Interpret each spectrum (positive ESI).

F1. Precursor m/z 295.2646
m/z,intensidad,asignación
95.0480,43,
95.0870,16,
97.0631,5,
101.0548,7,
109.0624,6,
113.0216,5,
113.0589,100,C6H9O2+
114.0652,13,
115.9624,5,
119.0837,8,
124.0721,5,
133.1023,7,C10H13+
136.1156,5,
146.1150,5,
147.1137,7,
153.0706,5,
163.1479,5,C12H19+
171.8973,6,
179.0851,5,
199.0336,6,
203.1661,6,
215.8681,6,
223.0942,6,
237.1108,5,
273.7565,6,
277.2607,6,
278.2589,5,
295.2629,8,C19H35O2+ (precursor)
-> Ion formula C19H35O2+; adduct and structure open. A better scan would help confirm this. Estimated probability 0.92. RT 9.5 min.

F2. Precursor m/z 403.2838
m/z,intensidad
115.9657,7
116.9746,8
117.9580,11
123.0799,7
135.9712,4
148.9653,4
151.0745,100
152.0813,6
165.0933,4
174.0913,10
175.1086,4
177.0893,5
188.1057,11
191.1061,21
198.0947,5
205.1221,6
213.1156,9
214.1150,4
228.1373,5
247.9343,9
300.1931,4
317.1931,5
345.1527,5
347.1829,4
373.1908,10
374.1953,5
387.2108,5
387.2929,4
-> Tentative composition C25H39O4+. A better scan would help confirm this. RT 9.6 min.

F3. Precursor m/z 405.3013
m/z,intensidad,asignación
123.0805,7,C8H11O+
151.0750,100,C9H11O2+
152.0810,11,
177.0898,5,
191.1060,18,C12H15O2+
205.1231,7,C13H17O2+
373.1913,3,
-> Tentative composition C25H41O4+. This ion alone may not settle the call. Estimated probability 0.56. RT 9.6 min.

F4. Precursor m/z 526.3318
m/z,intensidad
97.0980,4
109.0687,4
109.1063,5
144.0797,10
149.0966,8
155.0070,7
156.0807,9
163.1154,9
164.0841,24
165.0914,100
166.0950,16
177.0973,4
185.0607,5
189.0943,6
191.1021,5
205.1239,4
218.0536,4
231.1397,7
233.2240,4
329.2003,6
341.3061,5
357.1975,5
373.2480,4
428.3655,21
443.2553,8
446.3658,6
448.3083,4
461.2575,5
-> By mass alone: 156.0807 C11H10N+, 149.0966 C10H13O+. RT 9.6 min.

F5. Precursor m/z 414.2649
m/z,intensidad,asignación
93.0698,7,C7H9+
97.1014,8,C7H13+
109.0947,8,
119.0848,13,C9H11+
130.0508,15,C5H8NO3+
135.1171,10,C10H15+
136.0405,13,
137.0625,25,
149.0978,13,
149.1324,9,C11H17+
151.0776,16,
152.0340,18,C7H6NO3+
154.0532,11,
159.1146,7,
163.1143,13,
165.0917,100,C10H13O2+
173.1253,8,
176.9829,8,
177.0882,38,
191.1109,11,
192.0706,9,
203.1062,20,C13H15O2+
215.1803,8,C16H23+
217.1211,12,
285.2351,8,
293.1735,8,C17H25O4+
298.2770,8,
394.2773,10,
-> C25H36NO4+; most likely C25H35NO4 as [M+H]+. No structure assigned. Estimated probability 0.78. RT 9.6 min.
Chance of each structure for C25H35NO4 [M+H]+: C=C1CCCC2(C)CC3OC(=O)C(CNCCc4ccc(OC)c(OC)c4)C3CC12 (40%) | COc1ccc(CCNCC2C(=O)OC3CC4(C)CCCC(C)C4=CC32)cc1OC (14%) | COc1ccc(CCNCC2C(=O)OC3CC4(C)CCCC(C)=C4CC32)cc1OC (4%) | other (42%)

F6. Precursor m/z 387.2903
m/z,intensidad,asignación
109.1011,4,C8H13+
135.0786,6,
149.0969,4,C10H13O+
151.0758,27,C9H11O2+
162.0667,5,
163.1106,7,
173.0943,6,
175.1107,13,
176.0848,7,
177.0902,20,
189.1260,6,
191.1060,100,C12H15O2+
192.1085,7,
205.1220,17,C13H17O2+
-> Tentative composition C25H39O3+. A better scan would help confirm this. Estimated probability 0.76. RT 9.6 min.
Chance of each structure: 11'-Carboxy-gamma-chromanol, Cc1c(O)cc2c(c1C)OC(C)(CCCC(C)CCCC(C)CCC(=O)O)CC2 as [M+H-H2O]+ (8%) | CCCCCCCC=CCC1(C)CCc2c(C)c(OC(C)=O)c(C)c(C)c2O1 as [M+H]+ (7%) | CC(=O)C(C)CCCC(C)=CCCC1(C)CCc2c(C)c(O)c(C)c(C)c2O1 as [M+H]+ (4%) | other (81%)

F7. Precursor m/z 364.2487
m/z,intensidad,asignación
80.0518,6,
81.0737,6,
95.0863,6,C7H11+
105.0734,5,
108.0443,26,C6H6NO+
110.0588,16,
135.0723,7,
136.0394,100,C7H6NO2+
137.0446,13,
138.0565,11,
143.0875,5,
149.1359,5,
154.0441,8,
165.1310,4,
169.0362,5,
193.1954,5,C14H25+
194.1106,5,
207.0703,5,
220.0982,9,C12H14NO3+
234.1192,7,
237.1122,6,C13H17O4+
259.1279,6,
321.3072,5,
335.3102,5,
337.9233,5,
346.2374,15,C21H32NO3+
347.2322,6,
364.2439,24,
-> C21H34NO4+; most likely C21H33NO4 as [M+H]+. No structure assigned. Estimated probability 0.79. RT 9.6 min.
Chance of each structure for C21H33NO4 [M+H]+: 2-hydroxy-5-(tetradecanoylamino)benzoic acid, CCCCCCCCCCCCCC(=O)Nc1ccc(O)c(C(=O)O)c1 (15%) | other (85%)

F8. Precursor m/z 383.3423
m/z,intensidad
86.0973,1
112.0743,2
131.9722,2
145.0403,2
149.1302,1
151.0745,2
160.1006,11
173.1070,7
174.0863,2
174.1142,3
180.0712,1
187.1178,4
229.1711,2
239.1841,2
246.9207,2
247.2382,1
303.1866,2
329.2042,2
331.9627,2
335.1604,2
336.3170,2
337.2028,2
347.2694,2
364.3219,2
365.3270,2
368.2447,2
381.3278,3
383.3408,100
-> By mass alone: 173.1070 C11H13N2+, 86.0973 C5H12N+. RT 9.7 min.

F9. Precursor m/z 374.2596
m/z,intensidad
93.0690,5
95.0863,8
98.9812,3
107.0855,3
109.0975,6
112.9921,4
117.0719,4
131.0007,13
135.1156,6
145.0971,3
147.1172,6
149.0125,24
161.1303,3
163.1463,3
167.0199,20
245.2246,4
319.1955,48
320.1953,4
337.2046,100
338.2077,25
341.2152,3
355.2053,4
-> By mass alone: 147.1172 C11H15+, 95.0863 C7H11+. RT 9.7 min.

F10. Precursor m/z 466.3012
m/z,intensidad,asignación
95.0841,8,
109.1009,11,C8H13+
119.0886,6,C6H15S+
126.0221,21,C2H8NO3S+
135.1159,7,
141.0508,6,
147.1205,8,C8H19S+
149.0972,12,
149.1332,6,C11H17+
150.1003,8,
151.0737,7,
152.0807,6,
163.1497,6,
165.0493,8,
165.0918,100,C10H13O2+
166.0955,33,
177.0960,9,
178.9779,6,
189.0898,6,
189.1249,7,
190.1774,8,
191.1092,9,C9H19O2S+
205.1185,8,
208.0571,8,
257.2249,6,
323.2717,8,
332.1984,6,
466.2970,10,C26H44NO4S+ (precursor)
-> Tentatively Taurolithocholic acid, CC(CCC(=O)NCCS(=O)(=O)O)C1CCC2C3CCC4CC(O)CCC4(C)C3CCC12C or a related isomer (C26H45NO5S, [M+H-H2O]+). A better scan would help confirm this. Estimated probability 0.60. RT 9.7 min.
Chance of each structure for C26H45NO5S [M+H-H2O]+: Taurolithocholic acid, CC(CCC(=O)NCCS(=O)(=O)O)C1CCC2C3CCC4CC(O)CCC4(C)C3CCC12C (20%) | other (80%)

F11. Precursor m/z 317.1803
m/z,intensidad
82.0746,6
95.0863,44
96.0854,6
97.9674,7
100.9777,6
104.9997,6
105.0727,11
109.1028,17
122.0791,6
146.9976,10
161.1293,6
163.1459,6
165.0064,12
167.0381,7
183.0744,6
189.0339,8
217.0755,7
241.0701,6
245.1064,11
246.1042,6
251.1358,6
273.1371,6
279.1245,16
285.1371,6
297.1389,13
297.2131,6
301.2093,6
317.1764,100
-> By mass alone: 95.0863 C7H11+. RT 9.8 min.

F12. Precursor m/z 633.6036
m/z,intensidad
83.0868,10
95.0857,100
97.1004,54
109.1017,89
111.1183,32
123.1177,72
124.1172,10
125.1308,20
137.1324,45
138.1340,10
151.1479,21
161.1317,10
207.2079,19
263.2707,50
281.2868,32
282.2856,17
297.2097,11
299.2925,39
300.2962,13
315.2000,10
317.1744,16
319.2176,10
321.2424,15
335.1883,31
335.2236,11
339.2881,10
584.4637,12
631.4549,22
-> By mass alone: 151.1479 C11H19+, 137.1324 C10H17+, 123.1177 C9H15+, 109.1017 C8H13+, 97.1004 C7H13+, 95.0857 C7H11+. RT 9.9 min.

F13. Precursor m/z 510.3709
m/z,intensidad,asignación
105.0714,10,
109.0965,10,
119.0840,8,
121.1017,8,C9H13+
133.0996,14,
135.1152,30,
136.1193,10,
142.0257,54,C2H9NO4P+
147.1171,43,C11H15+
148.1196,13,
149.1328,23,C11H17+
159.1143,10,
161.1317,59,C12H17+
162.1389,11,
163.1476,15,C12H19+
175.1476,27,C13H19+
187.1503,12,
203.1809,12,
215.1817,26,
229.1938,10,
233.2236,10,
243.2116,15,C18H27+
257.2254,15,C19H29+
259.2454,12,
261.2587,8,C19H33+
287.2716,9,
369.3506,100,C27H45+
370.3557,21,
-> [M+H]+ of C29H52NO4P; best candidate, uncertain: CC(C)CCCC(C)C1CCC2C3CC=C4CC(OP(=O)(O)OCCN)CCC4(C)C3CCC12C. Class: Steroids and steroid derivatives. Estimated probability 0.56. RT 9.9 min.
Chance of each structure for C29H52NO4P [M+H]+: CC(C)CCCC(C)C1CCC2C3CC=C4CC(OP(=O)(O)OCCN)CCC4(C)C3CCC12C (56%) | CC(C)CCCC(C)C1CCC2C3CC=C4CC(NCCOP(=O)(O)O)CCC4(C)C3CCC12C (in silico) (4%) | other (40%)

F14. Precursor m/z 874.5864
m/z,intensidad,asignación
201.1647,3,
208.0653,6,
215.1793,3,
247.1650,3,
257.1889,3,
317.1762,5,C19H25O4+
321.2586,3,
328.1592,3,
339.2704,15,
354.1567,3,
357.2792,15,C24H37O2+
358.2771,4,
464.2823,100,
465.2840,33,
466.2860,12,
475.3233,3,
525.3711,4,
820.5606,6,
-> Tentatively CC(CCC(=O)OC1CCC2(C)C(C1)CC(O)C1C2CCC2(C)C(C(C)CCC(=O)NCCS(=O)(=O)O)CCC12)C1CCC2C3C(O)CC4CC(O)CCC4(C)C3CCC12C or a related isomer (C50H83NO9S, [M+H]+). Estimated probability 0.52. RT 9.9 min.
Chance of each structure for C50H83NO9S [M+H]+: CC(CCC(=O)OC1CCC2(C)C(CCC3C2CC(O)C2(C)C(C(C)CCC(=O)NCCS(=O)(=O)O)CCC32)C1)C1CCC2C3C(O)CC4CC(O)CCC4(C)C3CCC12C (21%) | CC(CCC(=O)OC1CCC2(C)C(C1)CC(O)C1C2CCC2(C)C(C(C)CCC(=O)NCCS(=O)(=O)O)CCC12)C1CCC2C3C(O)CC4CC(O)CCC4(C)C3CCC12C (15%) | CC(CCC(=O)OC1CCC2(C)C(CCC3C2CC(O)C2(C)C(C(C)CCC(=O)NCCS(=O)(=O)O)CCC32)C1)C1CCC2C3CCC4CC(O)CCC4(C)C3CC(O)C12C (in silico) (4%) | CC(CCC(=O)OC1CC2CC(O)CCC2(C)C2CCC3(C)C(C(C)CCC(=O)NCCS(=O)(=O)O)CCC3C12)C1CCC2C3C(O)CC4CC(O)CCC4(C)C3CCC12C (3%) | other (57%)

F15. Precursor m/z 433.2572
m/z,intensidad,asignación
109.0964,6,
113.0027,4,
123.0826,7,
135.0960,4,
138.0673,4,
151.0754,100,C9H11O2+
152.0772,8,
153.0827,9,
163.1508,7,
169.0233,5,
177.0921,5,C11H13O2+
177.9581,4,
190.1329,5,
191.1009,8,
203.0467,5,
203.1133,5,
205.1207,8,C11H18NaO2+
206.1225,4,
281.1995,4,
291.2300,4,C17H32NaO2+
301.1656,4,C15H25O6+
312.2981,5,
373.2348,25,C21H34NaO4+
374.2370,6,
386.3431,4,
395.3016,4,
413.2732,4,
433.2548,24,C23H38NaO6+ (precursor)
-> Tentative composition C23H38NaO6+. A better scan would help confirm this. Estimated probability 0.78. RT 10.0 min.

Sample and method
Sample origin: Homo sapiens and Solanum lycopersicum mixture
Instrument: maXis
Preparation in this study: Extraction in 70/30 MeOH/water, Oasis HLB SPE, resuspension with amitriptyline internal standard. UHPLC on Kinetex C18 or C18 polar columns, Maxis II qTOF, positive mode, triplicate injections.
Serum percent: 0
Extract: 70/30 methanol/water, SPE Oasis HLB
Material: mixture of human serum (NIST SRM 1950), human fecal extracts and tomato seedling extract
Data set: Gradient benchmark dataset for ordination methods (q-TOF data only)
